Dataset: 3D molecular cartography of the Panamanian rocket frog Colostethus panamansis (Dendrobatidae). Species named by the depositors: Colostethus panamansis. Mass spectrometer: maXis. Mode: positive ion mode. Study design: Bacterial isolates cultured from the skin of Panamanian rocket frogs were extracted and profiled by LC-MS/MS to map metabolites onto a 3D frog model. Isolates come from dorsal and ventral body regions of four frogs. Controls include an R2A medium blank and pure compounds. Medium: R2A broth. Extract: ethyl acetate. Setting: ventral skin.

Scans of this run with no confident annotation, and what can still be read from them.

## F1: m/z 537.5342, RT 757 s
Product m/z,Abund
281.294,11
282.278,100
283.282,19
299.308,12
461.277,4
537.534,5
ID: Tentatively N-[2-(hexadecanoylamino)ethyl]hexadecanamide, CCCCCCCCCCCCCCCC(=O)NCCNC(=O)CCCCCCCCCCCCCCC or a related isomer (C34H68N2O2, [M+H]+). Class: Fatty Acyls.
Possible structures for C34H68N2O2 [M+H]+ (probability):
- N-[2-(hexadecanoylamino)ethyl]hexadecanamide, CCCCCCCCCCCCCCCC(=O)NCCNC(=O)CCCCCCCCCCCCCCC (0.65)
- none of these (0.35)
Peak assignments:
- 281.294 C18H37N2+
- 282.278 C18H36NO+
- 299.308 C18H39N2O+
- 537.534 C34H69N2O2+ (precursor)

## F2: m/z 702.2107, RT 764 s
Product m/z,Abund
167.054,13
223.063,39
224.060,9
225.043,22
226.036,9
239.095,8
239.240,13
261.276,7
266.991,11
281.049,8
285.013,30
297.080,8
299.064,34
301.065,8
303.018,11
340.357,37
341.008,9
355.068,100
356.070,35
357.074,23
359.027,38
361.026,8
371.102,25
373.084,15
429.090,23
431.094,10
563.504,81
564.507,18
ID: Likely siloxane background ion. This scan alone may not settle the call.

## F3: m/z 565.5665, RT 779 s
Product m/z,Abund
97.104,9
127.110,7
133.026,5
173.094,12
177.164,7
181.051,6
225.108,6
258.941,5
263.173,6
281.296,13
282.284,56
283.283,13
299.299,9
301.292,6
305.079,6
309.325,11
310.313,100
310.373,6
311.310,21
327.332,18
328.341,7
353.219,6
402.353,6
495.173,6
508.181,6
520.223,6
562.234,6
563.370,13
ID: The ion is C36H73N2O2+. This scan alone may not settle the call. Some main peaks are unassigned, so the spectrum may be mixed.

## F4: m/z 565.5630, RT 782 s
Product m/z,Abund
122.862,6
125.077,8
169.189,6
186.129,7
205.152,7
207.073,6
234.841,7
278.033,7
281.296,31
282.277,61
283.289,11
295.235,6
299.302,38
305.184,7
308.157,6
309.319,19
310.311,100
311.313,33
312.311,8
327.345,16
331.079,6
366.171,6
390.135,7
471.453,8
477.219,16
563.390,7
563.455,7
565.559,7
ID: Tentatively N-[2-(hexadecanoylamino)ethyl]octadecanamide, CCCCCCCCCCCCCCCCCC(=O)NCCNC(=O)CCCCCCCCCCCCCCC or a related isomer (C36H72N2O2, [M+H]+). This scan alone may not settle the call.
Possible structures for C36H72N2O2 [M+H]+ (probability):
- N-[2-(hexadecanoylamino)ethyl]octadecanamide, CCCCCCCCCCCCCCCCCC(=O)NCCNC(=O)CCCCCCCCCCCCCCC (0.69)
- none of these (0.31)
Peak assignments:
- 281.296 C18H37N2+
- 282.277 C18H36NO+
- 299.302 C18H39N2O+
- 309.319 C21H41O+
- 310.311 C20H40NO+

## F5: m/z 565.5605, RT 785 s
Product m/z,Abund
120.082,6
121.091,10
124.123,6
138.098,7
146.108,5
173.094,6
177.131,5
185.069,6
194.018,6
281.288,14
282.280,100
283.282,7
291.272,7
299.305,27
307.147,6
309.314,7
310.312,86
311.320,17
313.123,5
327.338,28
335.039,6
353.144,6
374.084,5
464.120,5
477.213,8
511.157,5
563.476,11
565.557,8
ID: Tentatively N-[2-(hexadecanoylamino)ethyl]octadecanamide, CCCCCCCCCCCCCCCCCC(=O)NCCNC(=O)CCCCCCCCCCCCCCC or a related isomer (C36H72N2O2, [M+H]+). This scan alone may not settle the call.
Possible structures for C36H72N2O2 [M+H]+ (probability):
- N-[2-(hexadecanoylamino)ethyl]octadecanamide, CCCCCCCCCCCCCCCCCC(=O)NCCNC(=O)CCCCCCCCCCCCCCC (0.60)
- none of these (0.40)
Peak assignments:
- 120.082 C8H10N+
- 282.280 C18H36NO+
- 299.305 C18H39N2O+
- 309.314 C21H41O+
- 310.312 C20H40NO+
- 327.338 C20H43N2O+

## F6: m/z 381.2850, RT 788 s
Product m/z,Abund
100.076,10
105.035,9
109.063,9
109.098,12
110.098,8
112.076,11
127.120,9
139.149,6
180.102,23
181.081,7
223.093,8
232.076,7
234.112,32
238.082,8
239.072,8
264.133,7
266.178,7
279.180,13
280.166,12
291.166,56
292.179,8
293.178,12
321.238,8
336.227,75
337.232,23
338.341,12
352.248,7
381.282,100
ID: Likely formula C20H36N4O3 ([M+H]+, ion C20H37N4O3+). This scan alone may not settle the call.
Peak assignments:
- 100.076 C5H10NO+
- 105.035 C7H5O+
- 110.098 C7H12N+
- 112.076 C6H10NO+
- 139.149 C10H19+
- 180.102 C10H14NO2+
- 279.180 C14H23N4O2+
- 280.166 C14H22N3O3+
- 336.227 C18H30N3O3+
- 381.282 C20H37N4O3+ (precursor)

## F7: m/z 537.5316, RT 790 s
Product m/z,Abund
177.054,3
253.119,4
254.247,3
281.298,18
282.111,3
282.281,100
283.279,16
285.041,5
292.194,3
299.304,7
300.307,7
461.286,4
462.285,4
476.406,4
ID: Tentatively N-[2-(hexadecanoylamino)ethyl]hexadecanamide, CCCCCCCCCCCCCCCC(=O)NCCNC(=O)CCCCCCCCCCCCCCC or a related isomer (C34H68N2O2, [M+H]+). This scan alone may not settle the call.
Possible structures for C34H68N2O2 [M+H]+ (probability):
- N-[2-(hexadecanoylamino)ethyl]hexadecanamide, CCCCCCCCCCCCCCCC(=O)NCCNC(=O)CCCCCCCCCCCCCCC (0.69)
- none of these (0.31)
Peak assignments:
- 281.298 C18H37N2+
- 282.281 C18H36NO+
- 299.304 C18H39N2O+

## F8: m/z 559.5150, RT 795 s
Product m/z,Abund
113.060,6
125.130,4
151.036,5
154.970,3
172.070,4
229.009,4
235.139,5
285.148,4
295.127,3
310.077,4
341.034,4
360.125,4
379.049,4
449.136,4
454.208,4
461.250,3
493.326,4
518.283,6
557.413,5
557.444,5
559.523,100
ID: The ion is C34H68N2NaO2+. This ion alone may not settle the call.

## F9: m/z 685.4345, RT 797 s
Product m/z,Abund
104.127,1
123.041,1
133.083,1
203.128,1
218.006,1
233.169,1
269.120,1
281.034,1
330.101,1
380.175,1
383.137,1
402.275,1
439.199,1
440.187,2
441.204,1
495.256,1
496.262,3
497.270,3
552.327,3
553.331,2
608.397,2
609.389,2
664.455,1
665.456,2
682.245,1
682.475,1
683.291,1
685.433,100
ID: Ion formula probably C42H63NaO4P+. This ion alone may not settle the call.

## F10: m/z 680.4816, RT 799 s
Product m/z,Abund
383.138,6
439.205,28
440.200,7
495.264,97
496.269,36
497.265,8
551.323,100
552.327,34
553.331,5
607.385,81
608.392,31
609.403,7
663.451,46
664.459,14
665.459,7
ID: Ion formula probably C42H67NO4P+. Class: Organic phosphoric acids and derivatives.
Peak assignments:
- 383.138 C22H24O4P+
- 439.205 C26H32O4P+
- 440.200 C25H31NO4P+
- 495.264 C30H40O4P+
- 551.323 C34H48O4P+
- 607.385 C38H56O4P+
- 608.392 C37H55NO4P+
- 609.403 C38H58O4P+
- 663.451 C42H64O4P+

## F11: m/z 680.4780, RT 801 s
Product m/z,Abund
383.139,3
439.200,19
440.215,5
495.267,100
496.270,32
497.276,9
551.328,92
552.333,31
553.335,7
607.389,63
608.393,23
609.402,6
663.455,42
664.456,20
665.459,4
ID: Ion formula probably C42H67NO4P+.
Peak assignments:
- 439.200 C26H32O4P+
- 495.267 C30H40O4P+
- 497.276 C30H42O4P+
- 551.328 C34H48O4P+
- 607.389 C38H56O4P+
- 609.402 C38H58O4P+
- 663.455 C42H64O4P+

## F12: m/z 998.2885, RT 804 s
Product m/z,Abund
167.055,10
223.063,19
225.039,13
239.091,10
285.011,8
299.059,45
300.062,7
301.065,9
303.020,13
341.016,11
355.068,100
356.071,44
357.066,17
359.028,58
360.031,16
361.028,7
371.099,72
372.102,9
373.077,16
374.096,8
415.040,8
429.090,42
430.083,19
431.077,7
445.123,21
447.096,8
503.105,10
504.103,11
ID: Likely siloxane background ion.

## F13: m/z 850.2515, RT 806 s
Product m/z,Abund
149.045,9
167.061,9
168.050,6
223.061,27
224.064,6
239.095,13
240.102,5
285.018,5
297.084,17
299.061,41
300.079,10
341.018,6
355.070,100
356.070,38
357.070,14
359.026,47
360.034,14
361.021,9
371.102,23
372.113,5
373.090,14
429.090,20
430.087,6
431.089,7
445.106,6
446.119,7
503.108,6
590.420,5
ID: Likely siloxane background ion.

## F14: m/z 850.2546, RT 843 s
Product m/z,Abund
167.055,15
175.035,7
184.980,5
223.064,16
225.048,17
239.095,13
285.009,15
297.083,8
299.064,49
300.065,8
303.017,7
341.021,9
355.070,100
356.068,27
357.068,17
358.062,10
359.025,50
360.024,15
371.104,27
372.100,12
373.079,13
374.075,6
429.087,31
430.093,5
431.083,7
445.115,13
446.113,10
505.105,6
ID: Likely siloxane background ion.

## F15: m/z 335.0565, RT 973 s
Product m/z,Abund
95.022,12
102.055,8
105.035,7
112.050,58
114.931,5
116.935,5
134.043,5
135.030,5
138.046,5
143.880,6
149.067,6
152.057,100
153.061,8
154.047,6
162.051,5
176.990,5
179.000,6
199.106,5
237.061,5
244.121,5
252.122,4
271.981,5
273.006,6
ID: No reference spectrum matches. Formula: undetermined. Fragments with one fitting formula: 102.055 C4H8NO2+.

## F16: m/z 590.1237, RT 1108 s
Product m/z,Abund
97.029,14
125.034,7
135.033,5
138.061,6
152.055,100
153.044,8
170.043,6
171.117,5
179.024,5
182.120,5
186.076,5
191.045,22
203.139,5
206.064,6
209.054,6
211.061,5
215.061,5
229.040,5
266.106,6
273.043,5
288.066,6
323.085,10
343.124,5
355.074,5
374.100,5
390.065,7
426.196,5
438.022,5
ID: Likely formula C19H24N7O13P ([M+H]+, ion C19H25N7O13P+). Class: Purine nucleotides.
Possible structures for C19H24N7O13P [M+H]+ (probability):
- N=c1nc(O)c2ncn(C3OC(COP(=O)(O)OC4C(O)C(CO)OC4n4ccc(O)nc4=O)C(O)C3O)c2[nH]1 (0.17)
- Nc1nc2c(ncn2C2OC(CO)C(OP(=O)(O)OCC3OC(n4ccc(=O)[nH]c4=O)C(O)C3O)C2O)c(=O)[nH]1 (0.13)
- Nc1nc2c(ncn2C2OC(COP(=O)(O)OC3C(CO)OC(n4ccc(=O)[nH]c4=O)C3O)C(O)C2O)c(=O)[nH]1 (0.11)
- Nc1nc2c(ncn2C2OC(CO)C(C(OP(=O)(O)O)C3OC(n4ccc(=O)[nH]c4=O)C(O)C3O)C2O)c(=O)[nH]1 (0.05)
- Nc1nc2c(ncn2C2OC(CO)C(O)C2OP(=O)(O)OC2C(O)C(CO)OC2n2ccc(=O)[nH]c2=O)c(=O)[nH]1 (0.04)
- none of these (0.50)
Peak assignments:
- 97.029 C5H5O2+
- 125.034 C5H5N2O2+
- 171.117 C13H15+
- 203.139 C9H19N2O3+

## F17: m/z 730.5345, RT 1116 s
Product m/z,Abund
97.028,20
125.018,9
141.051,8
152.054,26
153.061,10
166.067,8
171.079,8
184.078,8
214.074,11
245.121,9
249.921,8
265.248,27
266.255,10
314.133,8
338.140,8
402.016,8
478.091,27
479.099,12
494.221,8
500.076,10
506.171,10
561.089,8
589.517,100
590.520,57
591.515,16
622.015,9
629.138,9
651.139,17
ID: Ion formula probably C40H77NO8P+. Class: Glycerophospholipids.
Peak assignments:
- 97.028 C5H5O2+
- 152.054 C4H10NO5+
- 166.067 C12H8N+
- 214.074 C9H12NO5+
- 589.517 C38H69O4+

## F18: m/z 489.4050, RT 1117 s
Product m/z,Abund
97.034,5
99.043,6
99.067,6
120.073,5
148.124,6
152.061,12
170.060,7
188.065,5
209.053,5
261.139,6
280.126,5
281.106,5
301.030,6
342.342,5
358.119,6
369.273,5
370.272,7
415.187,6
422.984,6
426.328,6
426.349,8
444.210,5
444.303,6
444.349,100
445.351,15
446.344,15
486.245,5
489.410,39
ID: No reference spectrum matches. Ranked ion formulas (unconfirmed): C30H53N2O3+ (score 0.22, explains 57%). Losses from the precursor: C2H7N to 444.349.

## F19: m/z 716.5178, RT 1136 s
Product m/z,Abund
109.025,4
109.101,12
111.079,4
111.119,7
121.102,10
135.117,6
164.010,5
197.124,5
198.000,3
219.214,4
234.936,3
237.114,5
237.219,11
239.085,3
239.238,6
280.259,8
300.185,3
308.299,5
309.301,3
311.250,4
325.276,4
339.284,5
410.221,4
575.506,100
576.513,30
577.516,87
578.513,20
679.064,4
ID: Likely formula C39H74NO8P ([M+H]+, ion C39H75NO8P+).
Peak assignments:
- 109.101 C8H13+
- 121.102 C9H13+
- 135.117 C10H15+
- 164.010 C4H7NO4P+
- 237.114 C13H17O4+
- 237.219 C16H29O+
- 239.238 C16H31O+
- 325.276 C20H37O3+
- 575.506 C37H67O4+
